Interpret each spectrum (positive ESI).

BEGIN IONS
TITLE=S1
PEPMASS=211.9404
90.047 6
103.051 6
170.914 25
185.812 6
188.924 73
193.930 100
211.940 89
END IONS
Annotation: Reads as inorganic or metal-containing ion. Retention time: 21 s.

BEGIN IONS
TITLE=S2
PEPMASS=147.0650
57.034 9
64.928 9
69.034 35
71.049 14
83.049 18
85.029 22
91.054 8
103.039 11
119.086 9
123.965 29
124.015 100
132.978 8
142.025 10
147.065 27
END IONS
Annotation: Composition C6H11O4+; not identified further. Retention time: 22 s.

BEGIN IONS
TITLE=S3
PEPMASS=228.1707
56.050 8 C3H6N+
156.157 6
168.138 89 C10H18NO+ (CH4N2O lost)
186.149 100 C10H20NO2+ (CH2N2 lost)
228.170 42 precursor
END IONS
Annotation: Ion formula probably C11H22N3O2+. This scan alone may not settle the call. Retention time: 190 s.

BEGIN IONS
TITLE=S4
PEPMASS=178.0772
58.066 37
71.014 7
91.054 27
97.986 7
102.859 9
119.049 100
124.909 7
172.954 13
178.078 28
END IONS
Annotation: No formula scored well. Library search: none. Retention time: 268 s.

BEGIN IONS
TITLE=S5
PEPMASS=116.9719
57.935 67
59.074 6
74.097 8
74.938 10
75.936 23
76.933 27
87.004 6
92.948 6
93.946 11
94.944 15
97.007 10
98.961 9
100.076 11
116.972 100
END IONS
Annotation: Reads as inorganic or metal-containing ion. Retention time: 323 s.

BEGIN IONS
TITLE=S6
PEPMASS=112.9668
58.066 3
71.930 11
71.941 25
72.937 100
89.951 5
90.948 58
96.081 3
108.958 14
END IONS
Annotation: Reads as inorganic or metal-containing ion. Retention time: 328 s.

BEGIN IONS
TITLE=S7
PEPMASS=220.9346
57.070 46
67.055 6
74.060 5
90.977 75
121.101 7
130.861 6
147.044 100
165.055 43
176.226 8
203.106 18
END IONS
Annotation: No formula scored well. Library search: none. Retention time: 361 s.

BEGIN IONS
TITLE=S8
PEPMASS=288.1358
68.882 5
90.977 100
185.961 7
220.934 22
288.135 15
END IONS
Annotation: Ion formula probably C18H19NNaO+. Another ion of the same compound would help confirm this. Some main peaks are unassigned, so the spectrum may be mixed. Retention time: 362 s.

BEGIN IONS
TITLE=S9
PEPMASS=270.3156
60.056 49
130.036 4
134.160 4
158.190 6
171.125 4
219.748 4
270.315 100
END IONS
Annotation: Ion formula probably C18H40N+. This scan alone may not settle the call. Retention time: 367 s.

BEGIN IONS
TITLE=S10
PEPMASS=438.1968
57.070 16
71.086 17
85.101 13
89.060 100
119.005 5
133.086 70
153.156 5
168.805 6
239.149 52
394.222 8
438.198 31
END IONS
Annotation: Ion formula probably C24H30NaO6+. The selected precursor is its M+1 isotope peak. Retention time: 445 s.

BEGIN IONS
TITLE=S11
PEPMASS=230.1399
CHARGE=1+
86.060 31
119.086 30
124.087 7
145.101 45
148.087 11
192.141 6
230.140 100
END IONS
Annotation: Small ions: 148.087 C8H10N3+, 124.087 C6H10N3+, 86.060 C4H8NO+. No formula scored well. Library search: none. Retention time: 449 s.

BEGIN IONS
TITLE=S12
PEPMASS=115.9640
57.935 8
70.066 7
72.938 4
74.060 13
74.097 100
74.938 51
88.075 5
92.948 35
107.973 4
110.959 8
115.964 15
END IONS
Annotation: Reads as inorganic or metal-containing ion. Retention time: 452 s.

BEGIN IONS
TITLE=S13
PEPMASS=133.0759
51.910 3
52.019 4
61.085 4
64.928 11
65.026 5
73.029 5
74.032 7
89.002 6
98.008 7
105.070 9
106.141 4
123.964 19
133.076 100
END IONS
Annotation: Small ions: 105.070 C8H9+. No formula scored well. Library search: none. Retention time: 514 s.

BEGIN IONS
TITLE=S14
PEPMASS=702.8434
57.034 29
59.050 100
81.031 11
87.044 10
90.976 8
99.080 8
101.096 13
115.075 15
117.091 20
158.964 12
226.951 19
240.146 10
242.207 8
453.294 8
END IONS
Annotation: Formula candidates: C14H15BrCl2KN2O19+ (71% of fragment height). If right, neutral C14H15BrCl2N2O19, [M+K]+. Assuming C14H15BrCl2KN2O19+: assigned ions: 117.091 C6H13O2+, 115.075 C6H11O2+, 101.096 C6H13O+, 99.080 C6H11O+, 87.044 C4H7O2+, 59.050 C3H7O+, 57.034 C3H5O+. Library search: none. Retention time: 533 s.

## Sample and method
Instrument: Q Exactive
Study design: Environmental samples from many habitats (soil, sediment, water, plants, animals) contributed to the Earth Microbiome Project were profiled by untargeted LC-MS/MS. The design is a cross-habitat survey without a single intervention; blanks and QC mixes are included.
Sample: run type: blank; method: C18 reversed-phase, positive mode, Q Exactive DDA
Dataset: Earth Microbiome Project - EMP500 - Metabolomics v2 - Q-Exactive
